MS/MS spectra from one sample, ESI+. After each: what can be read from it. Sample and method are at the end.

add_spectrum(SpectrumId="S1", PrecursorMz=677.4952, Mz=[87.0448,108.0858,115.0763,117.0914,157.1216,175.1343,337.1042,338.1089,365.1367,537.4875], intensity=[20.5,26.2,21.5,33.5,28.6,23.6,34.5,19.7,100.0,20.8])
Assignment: Low-mass fragments fit 87.0448 C4H7O2+. Elutes at 521 s.

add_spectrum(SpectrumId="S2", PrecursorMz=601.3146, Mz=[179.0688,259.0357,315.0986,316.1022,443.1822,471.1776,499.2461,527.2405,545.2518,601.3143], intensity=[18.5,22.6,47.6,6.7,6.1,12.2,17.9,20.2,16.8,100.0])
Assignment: Ion C28H51NaO10P+, likely [M+Na]+ of C28H51O10P; structure open. This scan alone may not settle the call. Confidence 0.76. Elutes at 470 s.
Peaks: 601.3143: precursor; 545.2518: C24H43NaO10P+; 527.2405: C24H41NaO9P+; 471.1776: C20H33NaO9P+; 443.1822: C19H33NaO8P+

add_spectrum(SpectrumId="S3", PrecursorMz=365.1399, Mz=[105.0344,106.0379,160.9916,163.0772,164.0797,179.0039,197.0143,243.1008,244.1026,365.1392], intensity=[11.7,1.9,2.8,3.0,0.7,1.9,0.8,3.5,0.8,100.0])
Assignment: [M+Na]+ of C20H22O5; best candidate, uncertain: Di(propylene glycol) dibenzoate, CC(COCC(C)OC(=O)c1ccccc1)OC(=O)c1ccccc1. Confidence 0.54. Elutes at 385 s.
Structure candidates for C20H22O5 [M+Na]+, most likely first: Di(propylene glycol) dibenzoate, CC(COCC(C)OC(=O)c1ccccc1)OC(=O)c1ccccc1 0.54; 2-(2-benzoyloxypropoxy)propyl benzoate, CC(COC(=O)c1ccccc1)OCC(C)OC(=O)c1ccccc1 0.16; 2-(1-benzoyloxypropan-2-yloxy)propyl benzoate, CC(COC(=O)c1ccccc1)OC(C)COC(=O)c1ccccc1 0.07; other 0.23
Peaks: 365.1392: precursor; 163.0772: C10H11O2+; 105.0344: C7H5O+

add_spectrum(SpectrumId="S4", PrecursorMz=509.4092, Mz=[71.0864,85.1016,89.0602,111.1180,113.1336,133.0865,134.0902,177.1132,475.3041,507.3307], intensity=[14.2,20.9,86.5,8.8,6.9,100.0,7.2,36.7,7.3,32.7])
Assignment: Best ion formula, uncertain: C27H57O8+. Confidence 0.52. Elutes at 415 s.
Structure candidates for C27H56O8 [M+H]+, most likely first: CCCCCCCCCCCCCOCCOCCOCCOCCOCCOCCOCCO 0.21; CC(C)CCCCCCCCCCOCCOCCOCCOCCOCCOCCOCCO 0.04; other 0.75
Peaks: 113.1336: C8H17+; 111.1180: C8H15+; 85.1016: C6H13+; 71.0864: C5H11+

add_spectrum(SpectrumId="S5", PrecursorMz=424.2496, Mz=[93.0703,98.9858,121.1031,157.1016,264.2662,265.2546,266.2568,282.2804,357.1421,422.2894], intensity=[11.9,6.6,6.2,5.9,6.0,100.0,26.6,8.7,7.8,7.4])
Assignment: Low-mass fragments fit 121.1031 C9H13+. Elutes at 361 s.

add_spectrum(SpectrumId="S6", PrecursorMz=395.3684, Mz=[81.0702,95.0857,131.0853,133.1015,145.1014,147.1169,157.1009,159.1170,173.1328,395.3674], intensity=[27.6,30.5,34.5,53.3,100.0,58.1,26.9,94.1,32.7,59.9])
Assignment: Best ion formula, uncertain: C29H47+. Class: Steroids and steroid derivatives. Confidence 0.88. Elutes at 535 s.
Structure candidates, most likely first: Ikshusterol, CCC(CCC(C)C1CCC2C3C(O)C=C4CC(O)CCC4(C)C3CCC12C)C(C)C as [M+H-2H2O]+ 0.19; Stigmast-4-ene-3,6-diol, CCC(CCC(C)C1CCC2C3CC(O)C4=CC(O)CCC4(C)C3CCC12C)C(C)C as [M+H-2H2O]+ 0.04; CCC(CCC(C)C1CCC2C3C=CC4=CC=CCC4(C)C3CCC12C)C(C)C as [M+H]+ 0.04; other 0.73
Peaks: 395.3674: precursor; 173.1328: C13H17+; 159.1170: C12H15+; 157.1009: C12H13+; 147.1169: C11H15+; 145.1014: C11H13+; 133.1015: C10H13+; 131.0853: C10H11+; 95.0857: C7H11+; 81.0702: C6H9+

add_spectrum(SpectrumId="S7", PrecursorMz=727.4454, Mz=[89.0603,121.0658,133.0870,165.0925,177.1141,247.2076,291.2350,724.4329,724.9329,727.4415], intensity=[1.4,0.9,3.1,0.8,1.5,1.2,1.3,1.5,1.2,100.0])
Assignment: Low-mass fragments fit 89.0603 C4H9O2+. Often a marker: 89.0603 (polyethylene glycol unit); isomers are possible. Ranked ion formulas (unconfirmed): C35H67O15+ (score 0.16, explains 85%). Elutes at 391 s.

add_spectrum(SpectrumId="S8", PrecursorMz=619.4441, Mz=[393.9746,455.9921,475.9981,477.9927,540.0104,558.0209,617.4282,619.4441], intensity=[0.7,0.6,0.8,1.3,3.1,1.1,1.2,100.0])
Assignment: Best ion formula, uncertain: C31H64NaO10+. Another ion of the same compound would help confirm this. Elutes at 412 s.

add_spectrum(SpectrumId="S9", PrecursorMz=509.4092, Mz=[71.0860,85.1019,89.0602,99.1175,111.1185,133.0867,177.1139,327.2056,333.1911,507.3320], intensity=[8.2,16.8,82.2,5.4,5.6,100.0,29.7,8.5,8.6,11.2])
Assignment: Ion C27H57O8+, likely [M+H]+ of C27H56O8; structure open. This scan alone may not settle the call. Confidence 0.81. Elutes at 420 s.
Structure candidates for C27H56O8 [M+H]+, most likely first: CCCCCCCCCCCCCOCCOCCOCCOCCOCCOCCOCCO 0.14; CCCCCCCCCCCC(C)OCCOCCOCCOCCOCCOCCOCCO (in silico) 0.06; CC(C)CCCCCCCCCCOCCOCCOCCOCCOCCOCCOCCO 0.03; other 0.77
Peaks: 327.2056: C14H31O8+; 111.1185: C8H15+; 99.1175: C7H15+; 85.1019: C6H13+; 71.0860: C5H11+

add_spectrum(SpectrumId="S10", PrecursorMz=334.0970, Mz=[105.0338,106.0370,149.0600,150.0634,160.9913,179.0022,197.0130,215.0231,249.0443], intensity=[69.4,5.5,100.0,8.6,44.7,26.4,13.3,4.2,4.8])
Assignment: Unassigned. Elutes at 347 s.

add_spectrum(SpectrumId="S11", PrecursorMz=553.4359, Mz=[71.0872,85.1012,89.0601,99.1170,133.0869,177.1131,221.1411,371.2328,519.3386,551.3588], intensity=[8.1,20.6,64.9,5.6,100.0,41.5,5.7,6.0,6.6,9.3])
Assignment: Ion C29H61O9+, likely [M+H]+ of C29H60O9; structure open. This scan alone may not settle the call. Confidence 0.77. Elutes at 416 s.
Structure candidates for C29H60O9 [M+H]+, most likely first: CCCCCCCCCCCCCOCCOCCOCCOCCOCCOCCOCCOCCO 0.26; CC(C)CCCCCCCCCCOCCOCCOCCOCCOCCOCCOCCOCCO 0.03; other 0.71
Peaks: 221.1411: C10H21O5+; 177.1131: C8H17O4+; 133.0869: C6H13O3+; 99.1170: C7H15+; 89.0601: C4H9O2+; 85.1012: C6H13+; 71.0872: C5H11+

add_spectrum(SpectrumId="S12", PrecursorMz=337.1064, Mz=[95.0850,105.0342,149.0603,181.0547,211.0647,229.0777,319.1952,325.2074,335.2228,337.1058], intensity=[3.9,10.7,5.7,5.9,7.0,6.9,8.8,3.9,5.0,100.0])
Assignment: Best ion formula, uncertain: C18H18NaO5+. This scan alone may not settle the call. Elutes at 354 s.

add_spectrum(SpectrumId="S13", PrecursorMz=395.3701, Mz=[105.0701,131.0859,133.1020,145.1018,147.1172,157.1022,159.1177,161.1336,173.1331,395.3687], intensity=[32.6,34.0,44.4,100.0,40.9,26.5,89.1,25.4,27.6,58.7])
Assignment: Ion C29H47+, likely [M+H-2H2O]+ of C29H50O2; structure open. Confidence 0.90. Elutes at 442 s.
Peaks: 395.3687: precursor; 173.1331: C13H17+; 161.1336: C12H17+; 159.1177: C12H15+; 157.1022: C12H13+; 147.1172: C11H15+; 145.1018: C11H13+; 133.1020: C10H13+; 131.0859: C10H11+; 105.0701: C8H9+

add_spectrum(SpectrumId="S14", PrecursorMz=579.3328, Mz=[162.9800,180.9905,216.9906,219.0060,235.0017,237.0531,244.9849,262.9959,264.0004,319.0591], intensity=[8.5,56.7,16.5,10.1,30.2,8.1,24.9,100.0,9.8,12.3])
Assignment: Best ion formula, uncertain: C28H52O10P+. This scan alone may not settle the call. Confidence 0.64. Elutes at 470 s.
Structure candidates for C28H51O10P [M+H]+, most likely first: CCCCOC(=O)CC(C(=O)OCCCC)P(=O)(OCCCC)C(CC(=O)OCCCC)C(=O)OCCCC (in silico) 0.10; other 0.90
Peaks: 244.9849: C8H6O7P+; 216.9906: C7H6O6P+; 180.9905: C4H6O6P+; 162.9800: C4H4O5P+

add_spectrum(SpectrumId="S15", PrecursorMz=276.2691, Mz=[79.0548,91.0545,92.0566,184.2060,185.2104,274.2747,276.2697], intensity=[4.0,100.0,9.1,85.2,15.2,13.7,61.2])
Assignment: Tentatively Benzyl-dimethyl-decylammonium, CCCCCCCCCC[N+](C)(C)Cc1ccccc1 or a related isomer (C19H34N, [M]+). Class: Benzene and substituted derivatives. Confidence 0.61. Elutes at 329 s.
Structure candidates for C19H34N [M]+, most likely first: Benzyl-dimethyl-decylammonium, CCCCCCCCCC[N+](C)(C)Cc1ccccc1 0.61; other 0.39
Peaks: 276.2697: precursor; 184.2060: C12H26N+; 91.0545: C7H7+; 79.0548: C6H7+

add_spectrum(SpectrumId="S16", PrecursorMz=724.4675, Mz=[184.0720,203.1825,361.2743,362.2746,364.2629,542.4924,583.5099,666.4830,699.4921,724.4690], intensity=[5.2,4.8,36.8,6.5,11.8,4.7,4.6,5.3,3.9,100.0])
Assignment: Not annotated. Elutes at 525 s.

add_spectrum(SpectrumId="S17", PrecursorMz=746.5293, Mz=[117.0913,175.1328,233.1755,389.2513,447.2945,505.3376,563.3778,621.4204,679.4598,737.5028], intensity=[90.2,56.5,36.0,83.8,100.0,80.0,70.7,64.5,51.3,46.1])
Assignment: Ranked ion formulas (unconfirmed): C40H77NO9P+ (score 0.15, explains 91%). Elutes at 545 s.

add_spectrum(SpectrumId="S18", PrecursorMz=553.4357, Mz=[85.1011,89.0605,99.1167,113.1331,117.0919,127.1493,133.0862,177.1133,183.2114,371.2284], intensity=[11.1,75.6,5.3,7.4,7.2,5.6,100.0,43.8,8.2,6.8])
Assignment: Ion C29H61O9+, likely [M+H]+ of C29H60O9; structure open. Class: Organooxygen compounds. This scan alone may not settle the call. Confidence 0.85. Elutes at 424 s.
Structure candidates for C29H60O9 [M+H]+, most likely first: CCCCCCCCCCCCCOCCOCCOCCOCCOCCOCCOCCOCCO 0.29; CC(C)CCCCCCCCCCOCCOCCOCCOCCOCCOCCOCCOCCO 0.04; other 0.67
Peaks: 371.2284: C16H35O9+; 183.2114: C13H27+; 177.1133: C8H17O4+; 133.0862: C6H13O3+; 127.1493: C9H19+; 117.0919: C6H13O2+; 113.1331: C8H17+; 99.1167: C7H15+; 89.0605: C4H9O2+; 85.1011: C6H13+

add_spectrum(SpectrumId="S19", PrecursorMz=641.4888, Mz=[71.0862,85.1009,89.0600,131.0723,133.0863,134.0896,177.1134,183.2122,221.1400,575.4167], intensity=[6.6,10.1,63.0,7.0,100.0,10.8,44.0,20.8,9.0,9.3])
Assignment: Tentatively C13-Alcohol-10-ethoxylate, CCCCCCCCCCCCCOCCOCCOCCOCCOCCOCCOCCOCCOCCOCCO or a related isomer (C33H68O11, [M+H]+). Class: Organooxygen compounds. Confidence 0.51. Elutes at 430 s.
Structure candidates for C33H68O11 [M+H]+, most likely first: C13-Alcohol-10-ethoxylate, CCCCCCCCCCCCCOCCOCCOCCOCCOCCOCCOCCOCCOCCOCCO 0.34; CC(C)CCCCCCCCCCOCCOCCOCCOCCOCCOCCOCCOCCOCCOCCO 0.03; other 0.63
Peaks: 575.4167: C31H59O9+; 221.1400: C10H21O5+; 183.2122: C13H27+; 177.1134: C8H17O4+; 133.0863: C6H13O3+; 131.0723: C6H11O3+; 89.0600: C4H9O2+; 85.1009: C6H13+; 71.0862: C5H11+

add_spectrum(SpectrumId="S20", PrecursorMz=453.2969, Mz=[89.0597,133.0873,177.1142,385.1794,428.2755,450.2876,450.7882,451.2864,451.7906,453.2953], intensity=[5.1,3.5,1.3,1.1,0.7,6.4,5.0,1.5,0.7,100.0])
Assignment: Low-mass fragments fit 89.0597 C4H9O2+. Often a marker: 89.0597 (polyethylene glycol unit); isomers are possible. Elutes at 407 s.

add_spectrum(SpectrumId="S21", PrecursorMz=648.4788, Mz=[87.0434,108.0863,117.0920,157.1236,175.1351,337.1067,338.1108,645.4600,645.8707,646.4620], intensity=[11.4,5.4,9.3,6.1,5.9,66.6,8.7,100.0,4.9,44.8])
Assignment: Low-mass fragments fit 87.0434 C4H7O2+. Ranked ion formulas (unconfirmed): C45H62NO2+ (score 0.28, explains 81%). Elutes at 507 s.

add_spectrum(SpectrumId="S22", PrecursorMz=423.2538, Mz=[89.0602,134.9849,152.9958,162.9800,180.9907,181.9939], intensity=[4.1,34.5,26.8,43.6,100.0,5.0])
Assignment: [M+H]+ of C20H39O7P; best candidate, uncertain: dibutyl 2-dibutoxyphosphorylbutanedioate, CCCCOC(=O)CC(C(=O)OCCCC)P(=O)(OCCCC)OCCCC. This scan alone may not settle the call. Confidence 0.58. Elutes at 427 s.
Structure candidates for C20H39O7P [M+H]+, most likely first: dibutyl 2-dibutoxyphosphorylbutanedioate, CCCCOC(=O)CC(C(=O)OCCCC)P(=O)(OCCCC)OCCCC 0.58; other 0.42
Peaks: 180.9907: C4H6O6P+; 162.9800: C4H4O5P+; 152.9958: C3H6O5P+; 134.9849: C3H4O4P+; 89.0602: C4H9O2+

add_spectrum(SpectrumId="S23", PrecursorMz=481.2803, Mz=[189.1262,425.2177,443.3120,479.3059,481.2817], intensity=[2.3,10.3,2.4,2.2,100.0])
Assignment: Ion C24H42NaO8+, likely [M+Na]+ of C24H42O8; structure open. Another ion of the same compound would help confirm this. Confidence 0.84. Elutes at 471 s.
Peaks: 481.2817: precursor; 425.2177: C20H34NaO8+

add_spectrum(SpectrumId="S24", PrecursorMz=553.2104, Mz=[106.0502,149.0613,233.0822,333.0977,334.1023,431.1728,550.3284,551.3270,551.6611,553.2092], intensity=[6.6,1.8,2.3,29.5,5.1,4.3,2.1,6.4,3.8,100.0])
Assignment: Ion C28H34NaO10+, likely [M+Na]+ of C28H34O10; structure open. This scan alone may not settle the call. Confidence 0.70. Elutes at 384 s.
Structure candidates for C28H34O10 [M+Na]+, most likely first: bis[2-(2-benzoyloxyethoxy)ethyl] hexanedioate, O=C(CCCCC(=O)OCCOCCOC(=O)c1ccccc1)OCCOCCOC(=O)c1ccccc1 0.26; other 0.74
Peaks: 553.2092: precursor; 233.0822: C13H13O4+; 149.0613: C9H9O2+

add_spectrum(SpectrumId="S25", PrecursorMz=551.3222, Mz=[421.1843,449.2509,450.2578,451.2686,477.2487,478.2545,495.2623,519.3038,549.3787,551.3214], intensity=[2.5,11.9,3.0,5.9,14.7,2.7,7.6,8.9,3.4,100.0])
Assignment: Losses from the precursor: C4H8 to 495.2623. Elutes at 483 s.

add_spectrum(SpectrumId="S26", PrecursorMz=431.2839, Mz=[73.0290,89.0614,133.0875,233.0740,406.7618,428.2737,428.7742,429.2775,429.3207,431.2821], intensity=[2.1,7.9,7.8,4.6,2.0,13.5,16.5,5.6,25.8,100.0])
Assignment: Low-mass fragments fit 89.0614 C4H9O2+, 73.0290 C3H5O2+. Often a marker: 89.0614 (polyethylene glycol unit); isomers are possible. Elutes at 411 s.

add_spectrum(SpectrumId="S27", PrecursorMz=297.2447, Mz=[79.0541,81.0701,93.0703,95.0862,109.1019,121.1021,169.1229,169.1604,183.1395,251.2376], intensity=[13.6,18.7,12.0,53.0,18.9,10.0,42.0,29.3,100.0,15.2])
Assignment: Best ion formula, uncertain: C18H33O3+. Confidence 0.90. Elutes at 401 s.
Peaks: 251.2376: C17H31O+; 183.1395: C11H19O2+; 169.1604: C11H21O+; 169.1229: C10H17O2+; 121.1021: C9H13+; 109.1019: C8H13+; 95.0862: C7H11+; 93.0703: C7H9+; 81.0701: C6H9+; 79.0541: C6H7+

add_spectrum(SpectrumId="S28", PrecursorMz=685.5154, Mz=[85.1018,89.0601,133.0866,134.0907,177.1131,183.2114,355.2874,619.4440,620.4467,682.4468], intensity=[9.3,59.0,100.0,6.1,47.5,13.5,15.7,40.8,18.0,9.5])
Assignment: Best ion formula, uncertain: C35H73O12+. Confidence 0.54. Elutes at 423 s.
Structure candidates for C35H72O12 [M+H]+, most likely first: CCCCCCCCCCCCCOCCOCCOCCOCCOCCOCCOCCOCCOCCOCCOCCO 0.38; CC(C)CCCCCCCCCCOCCOCCOCCOCCOCCOCCOCCOCCOCCOCCOCCO 0.03; other 0.59
Peaks: 619.4440: C33H63O10+; 355.2874: C21H39O4+; 183.2114: C13H27+; 177.1131: C8H17O4+; 133.0866: C6H13O3+; 89.0601: C4H9O2+; 85.1018: C6H13+

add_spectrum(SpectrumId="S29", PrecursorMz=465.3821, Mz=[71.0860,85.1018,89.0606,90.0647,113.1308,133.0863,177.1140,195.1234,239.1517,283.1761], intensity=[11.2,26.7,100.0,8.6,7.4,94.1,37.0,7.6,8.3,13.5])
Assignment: Tentatively CCCCCCCCCCCCCOCCOCCOCCOCCOCCOCCO or a related isomer (C25H52O7, [M+H]+). Class: Organooxygen compounds. Confidence 0.50. Elutes at 420 s.
Structure candidates for C25H52O7 [M+H]+, most likely first: CCCCCCCCCCCCCOCCOCCOCCOCCOCCOCCO 0.42; CC(C)CCCCCCCCCCOCCOCCOCCOCCOCCOCCO 0.05; other 0.53
Peaks: 283.1761: C12H27O7+; 239.1517: C10H23O6+; 195.1234: C8H19O5+; 113.1308: C8H17+; 85.1018: C6H13+; 71.0860: C5H11+

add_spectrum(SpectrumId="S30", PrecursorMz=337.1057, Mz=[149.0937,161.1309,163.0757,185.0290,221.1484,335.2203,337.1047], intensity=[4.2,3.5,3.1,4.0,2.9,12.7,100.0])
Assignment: Composition C18H18NaO5+; not identified further. This scan alone may not settle the call. Elutes at 343 s.

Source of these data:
Species: Homo sapiens
MS platform: maXis
Study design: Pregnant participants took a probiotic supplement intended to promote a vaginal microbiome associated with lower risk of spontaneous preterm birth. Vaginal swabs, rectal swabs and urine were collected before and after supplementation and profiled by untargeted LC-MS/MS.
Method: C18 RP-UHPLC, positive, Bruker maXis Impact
Treatment: after probiotic supplement
Material: rectal swab
Clinical group: pregnant
Dataset: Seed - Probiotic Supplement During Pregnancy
